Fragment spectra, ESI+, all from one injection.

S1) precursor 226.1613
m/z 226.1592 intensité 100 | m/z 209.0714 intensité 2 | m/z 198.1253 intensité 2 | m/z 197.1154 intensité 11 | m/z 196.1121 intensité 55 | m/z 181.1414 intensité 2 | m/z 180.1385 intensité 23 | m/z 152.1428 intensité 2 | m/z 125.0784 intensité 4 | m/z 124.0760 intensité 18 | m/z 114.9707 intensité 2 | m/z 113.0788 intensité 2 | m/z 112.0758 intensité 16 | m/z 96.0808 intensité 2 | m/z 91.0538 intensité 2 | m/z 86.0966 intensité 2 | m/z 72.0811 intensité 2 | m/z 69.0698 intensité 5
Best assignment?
Ion formula probably C16H20N+. It comes off at 1418 s.

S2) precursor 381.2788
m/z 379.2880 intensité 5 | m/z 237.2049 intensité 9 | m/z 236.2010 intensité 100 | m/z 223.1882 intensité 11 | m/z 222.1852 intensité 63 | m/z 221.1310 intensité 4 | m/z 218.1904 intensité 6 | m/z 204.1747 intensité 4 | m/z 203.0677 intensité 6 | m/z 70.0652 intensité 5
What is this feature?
C21H37N2O4+; most likely C21H36N2O4 as [M+H]+. No structure assigned. It comes off at 1430 s.
Peak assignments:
236.2010 C15H26NO+
222.1852 C14H24NO+
218.1904 C15H24N+
70.0652 C4H8N+

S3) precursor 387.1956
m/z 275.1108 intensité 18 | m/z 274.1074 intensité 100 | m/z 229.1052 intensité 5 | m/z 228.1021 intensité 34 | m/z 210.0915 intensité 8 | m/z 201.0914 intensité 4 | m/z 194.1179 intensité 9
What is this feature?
Ion formula probably C21H27N2O5+. It comes off at 1414 s.
Peak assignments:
274.1074 C15H16NO4+
228.1021 C14H14NO2+
210.0915 C14H12NO+
201.0914 C13H13O2+
194.1179 C11H16NO2+

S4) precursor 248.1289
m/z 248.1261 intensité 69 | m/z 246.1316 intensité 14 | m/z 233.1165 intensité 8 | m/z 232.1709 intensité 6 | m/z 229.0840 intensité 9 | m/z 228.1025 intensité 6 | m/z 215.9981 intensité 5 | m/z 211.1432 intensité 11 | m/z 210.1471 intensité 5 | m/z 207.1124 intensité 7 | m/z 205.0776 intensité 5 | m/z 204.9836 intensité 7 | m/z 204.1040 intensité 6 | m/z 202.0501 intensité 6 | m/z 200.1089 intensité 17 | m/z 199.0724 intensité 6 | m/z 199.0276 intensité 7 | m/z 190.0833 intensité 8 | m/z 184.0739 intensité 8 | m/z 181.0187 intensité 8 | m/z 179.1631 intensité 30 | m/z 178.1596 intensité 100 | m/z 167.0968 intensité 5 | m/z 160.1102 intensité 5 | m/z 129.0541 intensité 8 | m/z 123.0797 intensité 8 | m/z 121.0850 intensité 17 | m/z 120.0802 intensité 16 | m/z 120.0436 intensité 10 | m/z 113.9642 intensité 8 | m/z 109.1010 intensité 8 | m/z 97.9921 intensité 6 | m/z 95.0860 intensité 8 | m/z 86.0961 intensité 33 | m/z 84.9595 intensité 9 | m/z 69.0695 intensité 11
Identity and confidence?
Low-mass fragments fit 109.1010 C8H13+, 95.0860 C7H11+, 86.0961 C5H12N+, 69.0695 C5H9+. It comes off at 1447 s.

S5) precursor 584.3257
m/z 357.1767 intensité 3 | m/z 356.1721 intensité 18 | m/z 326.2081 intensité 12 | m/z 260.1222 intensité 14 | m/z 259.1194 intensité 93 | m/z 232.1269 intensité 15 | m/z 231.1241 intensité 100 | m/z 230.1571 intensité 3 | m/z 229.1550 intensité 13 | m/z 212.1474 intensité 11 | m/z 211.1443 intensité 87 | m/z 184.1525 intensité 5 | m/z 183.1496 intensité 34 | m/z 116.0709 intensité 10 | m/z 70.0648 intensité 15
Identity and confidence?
Ion formula probably C29H42N7O6+. It comes off at 1431 s.
Peak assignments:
356.1721 C18H22N5O3+
259.1194 C13H15N4O2+
231.1241 C12H15N4O+
229.1550 C11H21N2O3+
211.1443 C11H19N2O2+
183.1496 C10H19N2O+
116.0709 C5H10NO2+
70.0648 C4H8N+

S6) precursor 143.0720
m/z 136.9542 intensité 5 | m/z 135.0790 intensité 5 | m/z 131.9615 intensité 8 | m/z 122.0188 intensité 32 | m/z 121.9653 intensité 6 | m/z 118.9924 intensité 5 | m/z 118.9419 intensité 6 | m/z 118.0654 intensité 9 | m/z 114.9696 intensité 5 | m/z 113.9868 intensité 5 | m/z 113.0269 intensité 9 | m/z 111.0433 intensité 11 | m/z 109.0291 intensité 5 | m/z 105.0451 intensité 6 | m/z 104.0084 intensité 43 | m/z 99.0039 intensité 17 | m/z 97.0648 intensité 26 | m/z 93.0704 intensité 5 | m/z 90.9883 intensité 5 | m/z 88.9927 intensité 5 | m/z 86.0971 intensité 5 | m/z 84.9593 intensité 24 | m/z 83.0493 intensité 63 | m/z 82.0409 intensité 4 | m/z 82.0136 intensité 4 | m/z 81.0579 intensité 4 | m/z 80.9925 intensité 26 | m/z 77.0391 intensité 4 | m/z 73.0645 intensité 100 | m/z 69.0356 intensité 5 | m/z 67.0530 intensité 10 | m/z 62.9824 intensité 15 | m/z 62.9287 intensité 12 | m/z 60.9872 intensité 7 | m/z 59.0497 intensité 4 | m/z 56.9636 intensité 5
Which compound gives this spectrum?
Ion formula probably C7H11O3+. This spectrum alone may not be enough to confirm it. It comes off at 1436 s.
Peak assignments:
111.0433 C6H7O2+ (loss of CH4O)
109.0291 C6H5O2+ (loss of CH6O)
97.0648 C6H9O+ (loss of CH2O2)
83.0493 C5H7O+ (loss of C2H4O2)
77.0391 C6H5+ (loss of CH6O3)
73.0645 C4H9O+ (loss of C3H2O2)
59.0497 C3H7O+ (loss of C4H4O2)
Chance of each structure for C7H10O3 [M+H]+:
4-methoxy-5,5-dimethylfuran-2-one, COC1=CC(=O)OC1(C)C, p=0.16
5-methoxy-3,5-dimethylfuran-2-one, COC1(C)C=C(C)C(=O)O1, p=0.03
something else, p=0.81

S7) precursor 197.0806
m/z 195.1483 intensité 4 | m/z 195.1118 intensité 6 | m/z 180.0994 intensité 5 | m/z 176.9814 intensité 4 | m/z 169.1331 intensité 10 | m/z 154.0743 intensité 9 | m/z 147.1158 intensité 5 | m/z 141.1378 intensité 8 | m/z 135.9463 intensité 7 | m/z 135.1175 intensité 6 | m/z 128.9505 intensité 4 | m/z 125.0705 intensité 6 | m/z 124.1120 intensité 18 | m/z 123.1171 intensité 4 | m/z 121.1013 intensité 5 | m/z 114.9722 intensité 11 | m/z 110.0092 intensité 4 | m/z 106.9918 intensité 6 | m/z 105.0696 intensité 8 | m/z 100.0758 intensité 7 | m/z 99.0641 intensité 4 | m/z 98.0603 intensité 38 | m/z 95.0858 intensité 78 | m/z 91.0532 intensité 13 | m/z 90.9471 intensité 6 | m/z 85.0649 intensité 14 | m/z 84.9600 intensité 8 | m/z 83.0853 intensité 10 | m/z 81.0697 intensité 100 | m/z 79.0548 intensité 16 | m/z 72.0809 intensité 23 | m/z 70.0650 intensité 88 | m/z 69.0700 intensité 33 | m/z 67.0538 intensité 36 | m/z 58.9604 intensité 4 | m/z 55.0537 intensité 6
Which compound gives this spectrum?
Low-mass fragments fit 105.0696 C8H9+, 95.0858 C7H11+, 85.0649 C5H9O+, 83.0853 C6H11+, 81.0697 C6H9+, 79.0548 C6H7+, 69.0700 C5H9+, 67.0538 C5H7+, 55.0537 C4H7+. It comes off at 1434 s.

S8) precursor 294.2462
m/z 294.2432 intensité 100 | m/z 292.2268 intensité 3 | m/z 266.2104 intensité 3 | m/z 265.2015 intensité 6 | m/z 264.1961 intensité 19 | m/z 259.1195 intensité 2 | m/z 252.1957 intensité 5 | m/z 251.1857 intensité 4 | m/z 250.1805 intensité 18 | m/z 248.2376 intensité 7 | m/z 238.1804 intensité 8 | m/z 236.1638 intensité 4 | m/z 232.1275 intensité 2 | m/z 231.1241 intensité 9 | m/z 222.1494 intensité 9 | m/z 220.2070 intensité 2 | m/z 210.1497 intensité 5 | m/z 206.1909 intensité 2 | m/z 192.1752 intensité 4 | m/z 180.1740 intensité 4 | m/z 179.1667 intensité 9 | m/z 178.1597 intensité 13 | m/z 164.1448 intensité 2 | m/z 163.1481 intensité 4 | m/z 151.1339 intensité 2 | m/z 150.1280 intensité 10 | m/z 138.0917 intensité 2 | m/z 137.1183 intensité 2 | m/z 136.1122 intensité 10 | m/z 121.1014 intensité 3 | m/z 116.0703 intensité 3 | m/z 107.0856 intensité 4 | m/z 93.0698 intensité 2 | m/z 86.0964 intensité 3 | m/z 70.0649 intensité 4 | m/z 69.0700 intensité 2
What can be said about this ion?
C18H32NO2+; most likely C18H31NO2 as [M+H]+. No structure assigned. It comes off at 1429 s.
Peak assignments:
294.2432 C18H32NO2+ precursor
264.1961 C16H26NO2+ (loss of C2H6)
252.1957 C15H26NO2+ (loss of C3H6)
250.1805 C15H24NO2+ (loss of C3H8)
248.2376 C17H30N+ (loss of CH2O2)
238.1804 C14H24NO2+ (loss of C4H8)
236.1638 C14H22NO2+ (loss of C4H10)
222.1494 C13H20NO2+ (loss of C5H12)
220.2070 C15H26N+ (loss of C3H6O2)
210.1497 C12H20NO2+ (loss of C6H12)
206.1909 C14H24N+ (loss of C4H8O2)
192.1752 C13H22N+
180.1740 C12H22N+
178.1597 C12H20N+
163.1481 C12H19+
150.1280 C10H16N+
138.0917 C8H12NO+
136.1122 C9H14N+
121.1014 C9H13+
116.0703 C5H10NO2+
107.0856 C8H11+
93.0698 C7H9+
86.0964 C5H12N+
70.0649 C4H8N+
69.0700 C5H9+

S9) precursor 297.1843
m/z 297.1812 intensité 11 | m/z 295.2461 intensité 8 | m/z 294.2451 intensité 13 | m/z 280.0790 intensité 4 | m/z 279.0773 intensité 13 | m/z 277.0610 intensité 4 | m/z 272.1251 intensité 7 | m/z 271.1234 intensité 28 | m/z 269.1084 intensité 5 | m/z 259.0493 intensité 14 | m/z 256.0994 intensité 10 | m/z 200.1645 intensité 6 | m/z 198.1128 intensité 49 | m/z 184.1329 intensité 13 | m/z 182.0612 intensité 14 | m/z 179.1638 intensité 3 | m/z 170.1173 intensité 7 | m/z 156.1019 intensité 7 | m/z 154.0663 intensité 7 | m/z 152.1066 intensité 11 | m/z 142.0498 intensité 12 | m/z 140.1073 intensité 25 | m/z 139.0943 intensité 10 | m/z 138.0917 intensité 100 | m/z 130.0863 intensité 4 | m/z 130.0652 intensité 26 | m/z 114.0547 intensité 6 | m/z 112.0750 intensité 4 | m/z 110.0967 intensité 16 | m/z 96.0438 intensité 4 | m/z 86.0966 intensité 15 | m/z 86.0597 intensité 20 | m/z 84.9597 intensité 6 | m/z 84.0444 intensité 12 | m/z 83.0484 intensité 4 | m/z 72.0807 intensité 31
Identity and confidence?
Formula candidates: C15H25N2O4+ (score 0.18, explains 67%). Low-mass fragments fit 110.0967 C7H12N+, 86.0966 C5H12N+, 86.0597 C4H8NO+, 84.0444 C4H6NO+, 72.0807 C4H10N+. It comes off at 1436 s.

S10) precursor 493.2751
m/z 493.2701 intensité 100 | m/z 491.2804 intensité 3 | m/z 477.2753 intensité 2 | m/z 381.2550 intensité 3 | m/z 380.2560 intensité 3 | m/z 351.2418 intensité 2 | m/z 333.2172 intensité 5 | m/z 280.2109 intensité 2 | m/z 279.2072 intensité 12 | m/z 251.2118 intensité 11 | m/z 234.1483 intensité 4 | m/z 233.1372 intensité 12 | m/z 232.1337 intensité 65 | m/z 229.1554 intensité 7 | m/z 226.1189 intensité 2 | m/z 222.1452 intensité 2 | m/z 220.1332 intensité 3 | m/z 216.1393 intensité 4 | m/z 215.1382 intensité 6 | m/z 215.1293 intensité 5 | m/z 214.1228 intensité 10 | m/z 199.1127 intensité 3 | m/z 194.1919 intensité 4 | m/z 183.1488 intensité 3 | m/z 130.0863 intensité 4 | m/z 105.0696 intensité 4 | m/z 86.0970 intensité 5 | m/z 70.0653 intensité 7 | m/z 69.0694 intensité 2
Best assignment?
Ion formula probably C29H37N2O5+. It comes off at 1414 s.
Peak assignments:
493.2701 C29H37N2O5+ precursor
381.2550 C24H33N2O2+
333.2172 C19H29N2O3+
279.2072 C16H27N2O2+
251.2118 C15H27N2O+
234.1483 C14H20NO2+
232.1337 C14H18NO2+
229.1554 C11H21N2O3+
220.1332 C13H18NO2+
216.1393 C14H18NO+
214.1228 C14H16NO+
199.1127 C14H15O+
130.0863 C6H12NO2+
105.0696 C8H9+
86.0970 C5H12N+
70.0653 C4H8N+

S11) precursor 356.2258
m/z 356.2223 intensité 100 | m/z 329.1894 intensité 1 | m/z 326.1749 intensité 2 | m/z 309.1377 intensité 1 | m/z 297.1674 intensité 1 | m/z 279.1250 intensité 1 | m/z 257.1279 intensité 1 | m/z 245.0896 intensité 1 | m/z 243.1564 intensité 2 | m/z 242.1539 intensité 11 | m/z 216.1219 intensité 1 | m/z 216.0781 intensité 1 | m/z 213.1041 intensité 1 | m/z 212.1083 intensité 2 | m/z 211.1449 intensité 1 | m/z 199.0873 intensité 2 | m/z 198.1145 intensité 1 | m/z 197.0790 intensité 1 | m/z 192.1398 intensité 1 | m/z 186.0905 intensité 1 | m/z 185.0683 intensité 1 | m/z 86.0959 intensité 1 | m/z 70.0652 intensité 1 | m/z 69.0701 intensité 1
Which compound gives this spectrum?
Ion formula probably C22H30NO3+. It comes off at 1442 s.
Peak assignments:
356.2223 C22H30NO3+ precursor
326.1749 C20H24NO3+ (loss of C2H6)
242.1539 C16H20NO+
86.0959 C5H12N+
70.0652 C4H8N+
69.0701 C5H9+

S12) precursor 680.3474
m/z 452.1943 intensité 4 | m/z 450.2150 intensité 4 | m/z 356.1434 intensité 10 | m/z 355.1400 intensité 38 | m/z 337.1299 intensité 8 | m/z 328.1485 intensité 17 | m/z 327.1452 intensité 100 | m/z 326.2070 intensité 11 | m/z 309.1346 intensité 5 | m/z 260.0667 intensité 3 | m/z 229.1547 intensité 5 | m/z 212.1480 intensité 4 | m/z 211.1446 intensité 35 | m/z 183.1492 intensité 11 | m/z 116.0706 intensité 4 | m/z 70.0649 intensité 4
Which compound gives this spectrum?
Ion formula probably C34H46N7O8+. It comes off at 1431 s.
Peak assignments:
337.1299 C18H17N4O3+
326.2070 C16H28N3O4+
229.1547 C11H21N2O3+
211.1446 C11H19N2O2+
183.1492 C10H19N2O+
116.0706 C5H10NO2+
70.0649 C4H8N+

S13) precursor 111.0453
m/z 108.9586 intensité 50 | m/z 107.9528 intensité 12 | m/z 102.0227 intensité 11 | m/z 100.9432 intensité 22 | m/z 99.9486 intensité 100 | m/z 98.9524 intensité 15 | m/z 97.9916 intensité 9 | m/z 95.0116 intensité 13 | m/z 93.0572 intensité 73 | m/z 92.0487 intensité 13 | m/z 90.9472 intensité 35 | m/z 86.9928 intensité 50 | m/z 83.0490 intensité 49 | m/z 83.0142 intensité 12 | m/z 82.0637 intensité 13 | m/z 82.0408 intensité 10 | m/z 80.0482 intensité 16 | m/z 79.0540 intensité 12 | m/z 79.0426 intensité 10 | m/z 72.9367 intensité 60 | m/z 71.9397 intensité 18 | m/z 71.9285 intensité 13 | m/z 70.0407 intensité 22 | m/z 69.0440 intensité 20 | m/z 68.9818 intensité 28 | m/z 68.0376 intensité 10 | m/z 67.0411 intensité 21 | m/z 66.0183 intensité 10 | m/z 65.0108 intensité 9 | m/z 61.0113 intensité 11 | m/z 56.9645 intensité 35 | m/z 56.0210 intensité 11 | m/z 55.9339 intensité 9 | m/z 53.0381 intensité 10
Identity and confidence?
Ion formula probably C6H7O2+. Some main peaks are unassigned, so the spectrum may be mixed. It comes off at 1437 s.

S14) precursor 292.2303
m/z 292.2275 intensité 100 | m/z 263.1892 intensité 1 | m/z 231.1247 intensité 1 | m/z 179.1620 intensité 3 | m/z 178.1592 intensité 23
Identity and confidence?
Ion formula probably C18H30NO2+. It comes off at 1442 s.
Peak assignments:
292.2275 C18H30NO2+ precursor
178.1592 C12H20N+

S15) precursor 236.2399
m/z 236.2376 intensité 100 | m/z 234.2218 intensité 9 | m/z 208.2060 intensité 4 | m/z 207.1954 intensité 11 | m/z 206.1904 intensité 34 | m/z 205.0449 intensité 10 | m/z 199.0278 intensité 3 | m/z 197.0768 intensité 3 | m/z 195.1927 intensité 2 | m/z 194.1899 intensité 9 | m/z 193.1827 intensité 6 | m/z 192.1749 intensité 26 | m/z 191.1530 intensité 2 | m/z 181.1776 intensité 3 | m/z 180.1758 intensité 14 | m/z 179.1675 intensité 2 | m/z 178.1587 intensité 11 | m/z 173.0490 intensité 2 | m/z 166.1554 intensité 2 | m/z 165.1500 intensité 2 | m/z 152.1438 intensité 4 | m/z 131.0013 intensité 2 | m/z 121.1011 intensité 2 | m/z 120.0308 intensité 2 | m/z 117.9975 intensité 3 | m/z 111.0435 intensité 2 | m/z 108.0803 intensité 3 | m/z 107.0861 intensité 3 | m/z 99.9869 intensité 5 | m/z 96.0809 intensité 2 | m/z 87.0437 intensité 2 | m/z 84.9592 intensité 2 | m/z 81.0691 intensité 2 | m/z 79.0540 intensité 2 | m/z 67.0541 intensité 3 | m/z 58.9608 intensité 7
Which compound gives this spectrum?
Ion formula probably C16H30N+. It comes off at 1444 s.
Peak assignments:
236.2376 C16H30N+ precursor
208.2060 C14H26N+ (loss of C2H4)
206.1904 C14H24N+ (loss of C2H6)
194.1899 C13H24N+ (loss of C3H6)
192.1749 C13H22N+ (loss of C3H8)
180.1758 C12H22N+ (loss of C4H8)
178.1587 C12H20N+ (loss of C4H10)
152.1438 C10H18N+ (loss of C6H12)
121.1011 C9H13+
108.0803 C7H10N+
107.0861 C8H11+
96.0809 C6H10N+
81.0691 C6H9+
79.0540 C6H7+
67.0541 C5H7+

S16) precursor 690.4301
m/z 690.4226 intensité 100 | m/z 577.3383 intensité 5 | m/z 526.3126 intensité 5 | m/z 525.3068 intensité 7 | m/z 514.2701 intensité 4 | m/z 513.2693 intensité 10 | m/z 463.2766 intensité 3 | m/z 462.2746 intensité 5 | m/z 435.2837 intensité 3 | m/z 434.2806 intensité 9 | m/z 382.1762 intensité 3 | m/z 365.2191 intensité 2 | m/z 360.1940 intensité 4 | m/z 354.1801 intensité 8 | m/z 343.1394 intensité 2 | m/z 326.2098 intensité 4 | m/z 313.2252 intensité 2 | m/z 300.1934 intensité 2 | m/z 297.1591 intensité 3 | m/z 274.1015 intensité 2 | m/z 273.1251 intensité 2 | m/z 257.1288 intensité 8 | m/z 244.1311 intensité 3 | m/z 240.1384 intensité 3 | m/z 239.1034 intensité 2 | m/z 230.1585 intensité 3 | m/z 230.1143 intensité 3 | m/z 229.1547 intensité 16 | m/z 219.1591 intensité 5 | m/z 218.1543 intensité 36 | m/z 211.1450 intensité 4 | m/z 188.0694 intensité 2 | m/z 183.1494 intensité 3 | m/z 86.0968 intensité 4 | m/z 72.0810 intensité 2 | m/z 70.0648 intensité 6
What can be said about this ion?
Low-mass fragments fit 86.0968 C5H12N+, 72.0810 C4H10N+, 70.0648 C4H8N+. It comes off at 1416 s.

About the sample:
Mass spectrometer: maXis
Preparation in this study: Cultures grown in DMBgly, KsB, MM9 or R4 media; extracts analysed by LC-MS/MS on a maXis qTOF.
Medium: MM9
Run type: medium control
Project: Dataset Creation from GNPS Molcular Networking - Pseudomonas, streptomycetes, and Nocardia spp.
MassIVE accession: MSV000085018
